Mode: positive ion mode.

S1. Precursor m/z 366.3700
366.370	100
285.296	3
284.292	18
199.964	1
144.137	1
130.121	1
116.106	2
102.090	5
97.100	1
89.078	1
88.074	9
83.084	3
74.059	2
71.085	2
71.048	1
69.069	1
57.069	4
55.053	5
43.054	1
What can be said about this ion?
[M+H]+ of C24H47NO; a weak lead is N-cyclohexyloctadecanamide, CCCCCCCCCCCCCCCCCC(=O)NC1CCCCC1 or something close to it. Retention time: 11.5 min.
Structure candidates for C24H47NO [M+H]+, most likely first: 58% N-cyclohexyloctadecanamide, CCCCCCCCCCCCCCCCCC(=O)NC1CCCCC1; 42% not listed
Peak formulas, by exact mass: 55.053 = C4H7+; 57.069 = C4H9+; 69.069 = C5H9+; 71.085 = C5H11+; 74.059 = C3H8NO+; 83.084 = C6H11+; 88.074 = C4H10NO+; 102.090 = C5H12NO+; 116.106 = C6H14NO+; 144.137 = C8H18NO+; 284.292 = C18H38NO+ (loss of C6H10); 366.370 = C24H48NO+ (precursor)

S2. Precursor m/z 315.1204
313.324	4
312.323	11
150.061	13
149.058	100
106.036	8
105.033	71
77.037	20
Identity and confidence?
Likely Diethylene glycol dibenzoate, O=C(OCCOCCOC(=O)c1ccccc1)c1ccccc1 or a close isomer (C18H18O5, [M+H]+). Retention time: 11.1 min.
Structure candidates for C18H18O5 [M+H]+, most likely first: 48% Diethylene glycol dibenzoate, O=C(OCCOCCOC(=O)c1ccccc1)c1ccccc1; 52% not listed
Peak formulas, by exact mass: 77.037 = C6H5+; 105.033 = C7H5O+; 149.058 = C9H9O2+

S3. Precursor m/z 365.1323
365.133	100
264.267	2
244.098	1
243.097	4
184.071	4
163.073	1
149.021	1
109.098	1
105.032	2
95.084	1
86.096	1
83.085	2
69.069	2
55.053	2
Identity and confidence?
Small ions: 95.084 C7H11+, 86.096 C5H12N+, 83.085 C6H11+, 69.069 C5H9+, 55.053 C4H7+. Formula: undetermined. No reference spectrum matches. Retention time: 11.1 min.

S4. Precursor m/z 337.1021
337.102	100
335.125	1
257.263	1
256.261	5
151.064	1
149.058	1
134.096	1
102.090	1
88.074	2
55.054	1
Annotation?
Composition C18H18NaO5+; not identified further. This ion alone may not settle the call. Retention time: 11.1 min.

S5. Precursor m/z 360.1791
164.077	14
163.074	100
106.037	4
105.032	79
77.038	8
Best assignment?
Likely Di(propylene glycol) dibenzoate, CC(COCC(C)OC(=O)c1ccccc1)OC(=O)c1ccccc1 or a close isomer (C20H22O5, [M+NH4]+). Class: Benzene and substituted derivatives. Retention time: 11.8 min.
Structure candidates for C20H22O5 [M+NH4]+, most likely first: 36% Di(propylene glycol) dibenzoate, CC(COCC(C)OC(=O)c1ccccc1)OC(=O)c1ccccc1; 14% 2-(2-benzoyloxypropoxy)propyl benzoate, CC(COC(=O)c1ccccc1)OCC(C)OC(=O)c1ccccc1; 6% 2-(1-benzoyloxypropan-2-yloxy)propyl benzoate, CC(COC(=O)c1ccccc1)OC(C)COC(=O)c1ccccc1; 4% 3-(3-benzoyloxypropoxy)propyl benzoate, O=C(OCCCOCCCOC(=O)c1ccccc1)c1ccccc1; 40% not listed
Peak formulas, by exact mass: 77.038 = C6H5+; 105.032 = C7H5O+; 163.074 = C10H11O2+

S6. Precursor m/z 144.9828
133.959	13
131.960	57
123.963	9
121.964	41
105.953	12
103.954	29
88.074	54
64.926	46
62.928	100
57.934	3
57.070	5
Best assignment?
Likely inorganic or metal-containing ion. Retention time: 14.3 min.

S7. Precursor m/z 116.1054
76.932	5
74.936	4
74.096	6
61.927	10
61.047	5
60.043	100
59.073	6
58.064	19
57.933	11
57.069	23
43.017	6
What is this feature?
Tentative composition C6H14NO+. Retention time: 11.2 min.
Structure candidates for C6H13NO [M+H]+, most likely first: 11% N-(2-Methylpropyl)acetamide, CC(=O)NCC(C)C; 89% not listed
Peak formulas, by exact mass: 43.017 = C2H3O+ (loss of C4H11N); 57.069 = C4H9+ (loss of C2H5NO); 58.064 = C3H8N+ (loss of C3H6O); 60.043 = C2H6NO+ (loss of C4H8); 74.096 = C4H12N+ (loss of C2H2O)

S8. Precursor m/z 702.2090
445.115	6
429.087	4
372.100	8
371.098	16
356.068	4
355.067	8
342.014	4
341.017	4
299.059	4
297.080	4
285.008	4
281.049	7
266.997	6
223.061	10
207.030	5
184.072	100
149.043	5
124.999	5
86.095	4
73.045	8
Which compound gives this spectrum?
Likely siloxane background ion. This scan alone may not settle the call. Retention time: 11.3 min.

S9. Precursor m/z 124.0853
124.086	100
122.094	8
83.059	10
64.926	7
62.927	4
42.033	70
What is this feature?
Ion C6H10N3+, likely [M+H]+ of C6H9N3; structure open. Retention time: 13.8 min.
Structure candidates for C6H9N3 [M+H]+, most likely first: 35% 2,4,6-trimethyl-1,3,5-triazine, Cc1nc(C)nc(C)n1; 10% 3,3'-Iminobispropanenitrile, N#CCCNCCC#N; 3% 2,5-dimethylpyrimidin-4-amine, Cc1ncc(C)c(N)n1; 52% not listed
Peak formulas, by exact mass: 42.033 = C2H4N+ (loss of C4H6N2); 83.059 = C4H7N2+ (loss of C2H3N); 124.086 = C6H10N3+ (precursor)

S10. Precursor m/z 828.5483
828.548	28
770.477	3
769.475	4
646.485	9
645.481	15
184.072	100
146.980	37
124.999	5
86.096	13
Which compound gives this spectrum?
Probably PC 40:9, C48H78NO8P, as [M+H]+. Retention time: 12.0 min.
Peak formulas, by exact mass: 86.096 = C5H12N+; 124.999 = C2H6O4P+; 184.072 = C5H15NO4P+; 769.475 = C45H70O8P+ (loss of C3H9N); 828.548 = C48H79NO8P+ (precursor)

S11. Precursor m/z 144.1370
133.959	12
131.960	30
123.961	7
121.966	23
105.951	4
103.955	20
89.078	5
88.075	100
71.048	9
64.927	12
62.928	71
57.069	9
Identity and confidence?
Ion C8H18NO+, likely [M+H]+ of C8H17NO; structure open. Much of the strong signal is not assigned to this ion. Retention time: 11.4 min.

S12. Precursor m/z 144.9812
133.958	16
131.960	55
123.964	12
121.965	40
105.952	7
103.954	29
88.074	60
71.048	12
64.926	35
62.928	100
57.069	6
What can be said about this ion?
Likely inorganic or metal-containing ion. Retention time: 13.8 min.

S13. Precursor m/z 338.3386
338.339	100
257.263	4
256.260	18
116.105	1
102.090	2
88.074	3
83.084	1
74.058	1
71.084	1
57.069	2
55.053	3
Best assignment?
Likely N-cyclohexylhexadecanamide, CCCCCCCCCCCCCCCC(=O)NC1CCCCC1 or a close isomer (C22H43NO, [M+H]+). Retention time: 11.0 min.
Structure candidates for C22H43NO [M+H]+, most likely first: 73% N-cyclohexylhexadecanamide, CCCCCCCCCCCCCCCC(=O)NC1CCCCC1; 27% not listed
Peak formulas, by exact mass: 55.053 = C4H7+; 57.069 = C4H9+; 74.058 = C3H8NO+; 83.084 = C6H11+; 88.074 = C4H10NO+; 102.090 = C5H12NO+; 256.260 = C16H34NO+ (loss of C6H10); 338.339 = C22H44NO+ (precursor)

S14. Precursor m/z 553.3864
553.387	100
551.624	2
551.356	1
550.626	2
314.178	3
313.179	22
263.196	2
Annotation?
Tentative composition C30H58NaO5S+. Retention time: 11.9 min.
Structure candidates for C30H58O5S [M+Na]+, most likely first: 37% Didodecyl 3,3'-sulphinylbispropionate, CCCCCCCCCCCCOC(=O)CC[S+]([O-])CCC(=O)OCCCCCCCCCCCC; 63% not listed
Peak formulas, by exact mass: 263.196 = C15H28NaO2+; 553.387 = C30H58NaO5S+ (precursor)

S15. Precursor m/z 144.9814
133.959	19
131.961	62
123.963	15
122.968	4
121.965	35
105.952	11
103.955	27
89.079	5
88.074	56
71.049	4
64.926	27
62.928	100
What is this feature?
Likely inorganic or metal-containing ion. Retention time: 12.1 min.

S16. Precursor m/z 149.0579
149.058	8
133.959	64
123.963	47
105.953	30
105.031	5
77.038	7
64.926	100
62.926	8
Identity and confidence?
Tentative composition C9H9O2+. This scan alone may not settle the call. Much of the strong signal is not assigned to this ion. Retention time: 14.2 min.

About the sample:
Source: Mus musculus
Acquired on: impact II
Sample: method: reversed-phase C18, positive mode, Impact II QTOF
Title: Analysis of dietary 13C6 isotope tracing through untargeted metabolomics - Reversephasepositive part
